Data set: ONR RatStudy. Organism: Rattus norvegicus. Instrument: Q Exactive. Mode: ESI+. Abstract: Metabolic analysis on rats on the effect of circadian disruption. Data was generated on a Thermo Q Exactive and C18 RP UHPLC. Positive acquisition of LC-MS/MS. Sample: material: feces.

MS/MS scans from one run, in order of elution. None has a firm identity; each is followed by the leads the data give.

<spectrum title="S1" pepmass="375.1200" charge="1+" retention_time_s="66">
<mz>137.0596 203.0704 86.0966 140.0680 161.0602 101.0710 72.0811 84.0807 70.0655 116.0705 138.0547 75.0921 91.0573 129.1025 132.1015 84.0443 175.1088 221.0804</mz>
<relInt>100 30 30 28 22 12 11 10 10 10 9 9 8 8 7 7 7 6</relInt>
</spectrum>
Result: Fragments with one fitting formula: 116.0705 C5H10NO2+, 101.0710 C4H9N2O+, 86.0966 C5H12N+, 84.0807 C5H10N+, 84.0443 C4H6NO+, 75.0921 C3H11N2+, 72.0811 C4H10N+, 70.0655 C4H8N+. No confident formula. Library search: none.

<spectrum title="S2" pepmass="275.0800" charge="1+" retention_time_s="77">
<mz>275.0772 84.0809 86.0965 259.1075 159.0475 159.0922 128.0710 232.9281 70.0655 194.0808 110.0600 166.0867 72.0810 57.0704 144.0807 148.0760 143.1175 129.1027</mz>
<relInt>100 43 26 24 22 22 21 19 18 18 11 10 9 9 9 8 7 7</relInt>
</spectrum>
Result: Fragments with one fitting formula: 144.0807 C10H10N+, 129.1027 C6H13N2O+, 86.0965 C5H12N+, 84.0809 C5H10N+, 72.0810 C4H10N+, 70.0655 C4H8N+, 57.0704 C4H9+. No confident formula. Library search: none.

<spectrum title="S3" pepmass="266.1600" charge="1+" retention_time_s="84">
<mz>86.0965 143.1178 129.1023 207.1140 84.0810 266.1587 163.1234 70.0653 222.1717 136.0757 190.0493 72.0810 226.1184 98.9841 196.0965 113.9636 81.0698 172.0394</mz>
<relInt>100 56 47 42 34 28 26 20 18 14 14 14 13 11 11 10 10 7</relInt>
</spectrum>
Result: Mass differences fit CO2 to 222.1717, C6H12O6 to 86.0965. Fragments with one fitting formula: 86.0965 C5H12N+, 84.0810 C5H10N+, 72.0810 C4H10N+, 70.0653 C4H8N+. No confident formula. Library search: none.

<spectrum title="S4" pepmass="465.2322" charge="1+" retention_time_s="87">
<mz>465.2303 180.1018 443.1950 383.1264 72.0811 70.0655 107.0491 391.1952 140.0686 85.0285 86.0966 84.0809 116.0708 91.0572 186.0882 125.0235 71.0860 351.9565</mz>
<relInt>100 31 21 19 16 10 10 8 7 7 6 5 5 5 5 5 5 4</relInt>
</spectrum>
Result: Fragments with one fitting formula: 116.0708 C5H10NO2+, 86.0966 C5H12N+, 85.0285 C4H5O2+, 84.0809 C5H10N+, 72.0811 C4H10N+, 71.0860 C5H11+, 70.0655 C4H8N+. No confident formula. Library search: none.

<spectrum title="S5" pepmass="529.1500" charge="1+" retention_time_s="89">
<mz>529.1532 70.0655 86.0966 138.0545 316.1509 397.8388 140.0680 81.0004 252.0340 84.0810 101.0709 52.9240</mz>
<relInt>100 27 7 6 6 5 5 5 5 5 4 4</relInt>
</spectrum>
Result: Likely formula C24H28N6O2S3 ([M+H]+, ion C24H29N6O2S3+). A better scan would help confirm this. Estimated probability 0.70.
Fragment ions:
70.0655: C4H8N+
81.0004: CH5O2S+
84.0810: C5H10N+
86.0966: C5H12N+
101.0709: C4H9N2O+
138.0545: C7H8NO2+
529.1532: precursor
Ranked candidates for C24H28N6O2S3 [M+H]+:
CN1CCN(c2ccc(S(=O)(=O)c3ccc(N4CCN(C)CC4)c(N=C=S)c3)cc2N=C=S)CC1: 34%
other: 66%

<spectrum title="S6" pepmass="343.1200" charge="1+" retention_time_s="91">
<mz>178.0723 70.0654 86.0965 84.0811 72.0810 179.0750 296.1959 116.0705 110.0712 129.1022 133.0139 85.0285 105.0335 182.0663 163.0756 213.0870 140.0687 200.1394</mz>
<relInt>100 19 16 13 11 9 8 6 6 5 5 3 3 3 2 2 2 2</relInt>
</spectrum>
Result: Fragments with one fitting formula: 116.0705 C5H10NO2+, 86.0965 C5H12N+, 84.0811 C5H10N+, 72.0810 C4H10N+, 70.0654 C4H8N+. No confident formula. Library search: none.

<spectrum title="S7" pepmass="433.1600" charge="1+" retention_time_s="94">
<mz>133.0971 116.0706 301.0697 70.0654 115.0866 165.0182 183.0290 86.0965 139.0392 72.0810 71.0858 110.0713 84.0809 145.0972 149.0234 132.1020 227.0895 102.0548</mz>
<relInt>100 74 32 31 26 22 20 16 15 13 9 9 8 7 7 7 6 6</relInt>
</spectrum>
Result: Ion formula probably C21H25N2O8+. Estimated probability 0.70.
Fragment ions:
70.0654: C4H8N+
71.0858: C5H11+
72.0810: C4H10N+
84.0809: C5H10N+
86.0965: C5H12N+
102.0548: C4H8NO2+
115.0866: C5H11N2O+
116.0706: C5H10NO2+
132.1020: C6H14NO2+
133.0971: C5H13N2O2+
139.0392: C7H7O3+
145.0972: C6H13N2O2+
149.0234: C8H5O3+
165.0182: C8H5O4+
183.0290: C8H7O5+
301.0697: C16H13O6+

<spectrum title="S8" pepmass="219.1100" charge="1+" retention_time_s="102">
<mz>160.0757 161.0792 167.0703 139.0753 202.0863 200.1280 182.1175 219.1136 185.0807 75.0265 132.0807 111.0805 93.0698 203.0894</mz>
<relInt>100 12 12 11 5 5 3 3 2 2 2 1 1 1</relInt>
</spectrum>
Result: Likely formula C12H14N2O2 ([M+H]+, ion C12H15N2O2+). Estimated probability 0.82.
Fragment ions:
139.0753: C8H11O2+ loss of C4H4N2
160.0757: C10H10NO+ loss of C2H5NO
202.0863: C12H12NO2+ loss of NH3
219.1136: precursor
Ranked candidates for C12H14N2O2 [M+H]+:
N-Acetylserotonin, CC(=O)NCCc1c[nH]c2ccc(O)cc12: 9%
2-(1H-indol-3-ylmethylamino)propanoic acid, CC(NCc1c[nH]c2ccccc12)C(=O)O: 4%
other: 87%

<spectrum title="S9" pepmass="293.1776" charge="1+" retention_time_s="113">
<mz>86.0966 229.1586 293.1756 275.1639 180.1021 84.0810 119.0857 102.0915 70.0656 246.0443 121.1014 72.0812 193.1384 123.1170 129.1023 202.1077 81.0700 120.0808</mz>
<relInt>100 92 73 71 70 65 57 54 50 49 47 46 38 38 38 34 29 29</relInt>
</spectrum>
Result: Fragments with one fitting formula: 123.1170 C9H15+, 120.0808 C8H10N+, 119.0857 C9H11+, 86.0966 C5H12N+, 84.0810 C5H10N+, 81.0700 C6H9+, 72.0812 C4H10N+, 70.0656 C4H8N+. No confident formula. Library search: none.

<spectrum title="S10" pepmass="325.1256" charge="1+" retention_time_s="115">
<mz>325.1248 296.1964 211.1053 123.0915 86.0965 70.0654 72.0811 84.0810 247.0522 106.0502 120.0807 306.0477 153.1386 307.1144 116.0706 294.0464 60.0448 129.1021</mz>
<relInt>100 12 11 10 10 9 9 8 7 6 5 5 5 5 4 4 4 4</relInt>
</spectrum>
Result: Mass differences fit H2O to 307.1144. Fragments with one fitting formula: 123.0915 C7H11N2+, 120.0807 C8H10N+, 116.0706 C5H10NO2+, 106.0502 C3H8NO3+, 86.0965 C5H12N+, 84.0810 C5H10N+, 72.0811 C4H10N+, 70.0654 C4H8N+, 60.0448 C2H6NO+. No confident formula. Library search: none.

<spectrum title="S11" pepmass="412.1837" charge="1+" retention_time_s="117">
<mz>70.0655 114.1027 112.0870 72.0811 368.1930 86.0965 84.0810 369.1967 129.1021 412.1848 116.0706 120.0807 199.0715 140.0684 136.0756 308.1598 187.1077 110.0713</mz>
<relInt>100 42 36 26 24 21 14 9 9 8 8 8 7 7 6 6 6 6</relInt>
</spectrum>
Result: Mass differences fit CO2 to 368.1930. Fragments with one fitting formula: 120.0807 C8H10N+, 116.0706 C5H10NO2+, 86.0965 C5H12N+, 84.0810 C5H10N+, 72.0811 C4H10N+, 70.0655 C4H8N+. No confident formula. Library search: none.

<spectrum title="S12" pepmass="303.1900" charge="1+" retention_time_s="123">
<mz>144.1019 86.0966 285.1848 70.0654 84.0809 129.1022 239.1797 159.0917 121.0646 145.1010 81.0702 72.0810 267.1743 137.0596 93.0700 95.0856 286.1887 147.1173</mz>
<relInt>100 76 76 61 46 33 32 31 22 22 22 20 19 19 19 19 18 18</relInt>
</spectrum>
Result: Fragments with one fitting formula: 159.0917 C10H11N2+, 147.1173 C11H15+, 145.1010 C11H13+, 95.0856 C7H11+, 93.0700 C7H9+, 86.0966 C5H12N+, 84.0809 C5H10N+, 81.0702 C6H9+, 72.0810 C4H10N+, 70.0654 C4H8N+. No confident formula. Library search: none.

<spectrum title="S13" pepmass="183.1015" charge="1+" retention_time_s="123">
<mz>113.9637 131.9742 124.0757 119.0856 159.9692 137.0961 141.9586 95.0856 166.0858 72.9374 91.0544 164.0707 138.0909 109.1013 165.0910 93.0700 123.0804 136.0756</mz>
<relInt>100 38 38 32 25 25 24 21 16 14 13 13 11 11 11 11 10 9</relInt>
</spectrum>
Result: Likely formula C10H14O3 ([M+H]+, ion C10H15O3+). Some main peaks are unassigned, so the spectrum may be mixed.

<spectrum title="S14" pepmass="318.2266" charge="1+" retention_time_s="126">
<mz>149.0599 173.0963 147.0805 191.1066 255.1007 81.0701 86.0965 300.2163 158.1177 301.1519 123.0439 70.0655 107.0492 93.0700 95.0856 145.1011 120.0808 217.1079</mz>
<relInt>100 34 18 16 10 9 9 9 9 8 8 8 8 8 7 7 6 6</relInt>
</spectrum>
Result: Ion formula probably C16H32NO5+. Estimated probability 0.69.
Fragment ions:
81.0701: C6H9+
93.0700: C7H9+
95.0856: C7H11+
107.0492: C7H7O+
123.0439: C7H7O2+
145.1011: C11H13+
147.0805: C10H11O+
149.0599: C9H9O2+
158.1177: C8H16NO2+
173.0963: C12H13O+
217.1079: C10H17O5+
300.2163: C16H30NO4+ loss of H2O

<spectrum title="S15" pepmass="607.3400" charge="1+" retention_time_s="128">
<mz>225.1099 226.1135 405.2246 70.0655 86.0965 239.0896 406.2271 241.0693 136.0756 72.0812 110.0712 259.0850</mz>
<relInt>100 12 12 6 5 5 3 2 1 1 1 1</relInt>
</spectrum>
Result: Fragments with one fitting formula: 86.0965 C5H12N+, 70.0655 C4H8N+. No confident formula. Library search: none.

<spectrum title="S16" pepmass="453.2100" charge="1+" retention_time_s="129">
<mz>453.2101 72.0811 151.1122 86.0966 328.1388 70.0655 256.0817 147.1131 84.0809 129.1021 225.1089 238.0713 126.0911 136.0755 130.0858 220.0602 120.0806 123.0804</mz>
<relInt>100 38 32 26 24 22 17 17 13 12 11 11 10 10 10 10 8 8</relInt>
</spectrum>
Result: Fragments with one fitting formula: 151.1122 C10H15O+, 120.0806 C8H10N+, 86.0966 C5H12N+, 84.0809 C5H10N+, 72.0811 C4H10N+, 70.0655 C4H8N+. No confident formula. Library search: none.

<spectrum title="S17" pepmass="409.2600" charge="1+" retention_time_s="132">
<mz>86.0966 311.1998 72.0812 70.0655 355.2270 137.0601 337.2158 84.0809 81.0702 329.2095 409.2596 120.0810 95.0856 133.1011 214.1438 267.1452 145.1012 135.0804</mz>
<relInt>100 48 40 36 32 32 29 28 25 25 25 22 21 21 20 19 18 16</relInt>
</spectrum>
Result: Mass differences fit 3 H2O to 355.2270. Fragments with one fitting formula: 145.1012 C11H13+, 133.1011 C10H13+, 120.0810 C8H10N+, 95.0856 C7H11+, 86.0966 C5H12N+, 84.0809 C5H10N+, 81.0702 C6H9+, 72.0812 C4H10N+, 70.0655 C4H8N+. Formula candidates: C24H33N4O2+ (96% of fragment height). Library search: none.

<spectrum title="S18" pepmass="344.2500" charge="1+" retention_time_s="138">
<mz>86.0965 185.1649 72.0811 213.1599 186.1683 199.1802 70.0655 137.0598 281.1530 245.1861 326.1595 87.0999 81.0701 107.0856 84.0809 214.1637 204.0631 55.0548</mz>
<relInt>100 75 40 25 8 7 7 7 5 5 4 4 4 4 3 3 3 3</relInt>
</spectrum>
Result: Fragments with one fitting formula: 86.0965 C5H12N+, 72.0811 C4H10N+, 70.0655 C4H8N+. No confident formula. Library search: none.

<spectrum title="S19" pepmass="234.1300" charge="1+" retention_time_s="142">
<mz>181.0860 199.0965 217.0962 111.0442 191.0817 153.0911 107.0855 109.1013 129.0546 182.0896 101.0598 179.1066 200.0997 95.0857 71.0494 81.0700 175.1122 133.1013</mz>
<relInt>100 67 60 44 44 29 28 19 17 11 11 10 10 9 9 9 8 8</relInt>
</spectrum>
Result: Fragments with one fitting formula: 133.1013 C10H13+, 109.1013 C8H13+, 107.0855 C8H11+, 95.0857 C7H11+, 81.0700 C6H9+. No confident formula. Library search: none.

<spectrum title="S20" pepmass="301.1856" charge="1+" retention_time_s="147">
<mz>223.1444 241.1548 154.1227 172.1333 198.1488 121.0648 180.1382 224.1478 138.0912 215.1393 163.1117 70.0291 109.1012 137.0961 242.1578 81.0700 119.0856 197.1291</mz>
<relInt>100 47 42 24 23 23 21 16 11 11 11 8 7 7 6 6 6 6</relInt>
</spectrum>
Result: Fragments with one fitting formula: 81.0700 C6H9+, 70.0291 C3H4NO+. No confident formula. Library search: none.

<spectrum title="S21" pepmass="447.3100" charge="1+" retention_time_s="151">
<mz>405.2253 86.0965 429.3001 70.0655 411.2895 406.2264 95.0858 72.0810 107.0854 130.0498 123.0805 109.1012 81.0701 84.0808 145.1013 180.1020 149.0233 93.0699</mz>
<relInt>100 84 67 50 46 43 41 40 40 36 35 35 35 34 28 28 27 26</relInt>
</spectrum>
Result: Mass differences fit H2O to 429.3001, 2 H2O to 411.2895. Fragments with one fitting formula: 145.1013 C11H13+, 130.0498 C5H8NO3+, 109.1012 C8H13+, 107.0854 C8H11+, 95.0858 C7H11+, 93.0699 C7H9+, 86.0965 C5H12N+, 84.0808 C5H10N+, 81.0701 C6H9+, 72.0810 C4H10N+, 70.0655 C4H8N+. No confident formula. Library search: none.

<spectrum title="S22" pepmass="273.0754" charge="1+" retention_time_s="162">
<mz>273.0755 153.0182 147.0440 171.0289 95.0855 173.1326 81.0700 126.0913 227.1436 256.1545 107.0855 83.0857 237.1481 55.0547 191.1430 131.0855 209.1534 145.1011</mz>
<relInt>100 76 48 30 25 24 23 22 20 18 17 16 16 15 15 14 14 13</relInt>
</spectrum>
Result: Ion formula probably C15H13O5+.

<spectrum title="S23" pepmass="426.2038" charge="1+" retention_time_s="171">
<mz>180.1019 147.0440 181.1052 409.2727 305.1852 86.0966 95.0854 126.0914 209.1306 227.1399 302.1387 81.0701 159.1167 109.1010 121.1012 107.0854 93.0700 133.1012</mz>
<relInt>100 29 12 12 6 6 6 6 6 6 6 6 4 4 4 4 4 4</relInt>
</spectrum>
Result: Fragments with one fitting formula: 95.0854 C7H11+, 86.0966 C5H12N+, 81.0701 C6H9+. No confident formula. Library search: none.

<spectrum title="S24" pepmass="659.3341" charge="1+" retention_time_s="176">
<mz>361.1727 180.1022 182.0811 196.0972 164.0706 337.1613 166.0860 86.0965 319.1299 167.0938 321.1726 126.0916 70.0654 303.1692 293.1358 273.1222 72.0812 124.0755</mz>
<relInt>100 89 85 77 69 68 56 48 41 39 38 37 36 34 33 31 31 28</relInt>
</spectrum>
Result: Fragments with one fitting formula: 86.0965 C5H12N+, 72.0812 C4H10N+, 70.0654 C4H8N+. No confident formula. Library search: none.

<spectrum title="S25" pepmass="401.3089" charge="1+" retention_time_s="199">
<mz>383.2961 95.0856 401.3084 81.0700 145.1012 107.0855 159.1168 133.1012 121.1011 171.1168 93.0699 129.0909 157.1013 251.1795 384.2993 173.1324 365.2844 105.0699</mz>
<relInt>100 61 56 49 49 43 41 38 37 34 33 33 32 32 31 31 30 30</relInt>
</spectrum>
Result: Fragments with one fitting formula: 173.1324 C13H17+, 171.1168 C13H15+, 159.1168 C12H15+, 157.1013 C12H13+, 145.1012 C11H13+, 133.1012 C10H13+, 107.0855 C8H11+, 105.0699 C8H9+, 95.0856 C7H11+, 93.0699 C7H9+, 81.0700 C6H9+. Formula candidates: C23H45O3S+ (86% of fragment height). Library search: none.
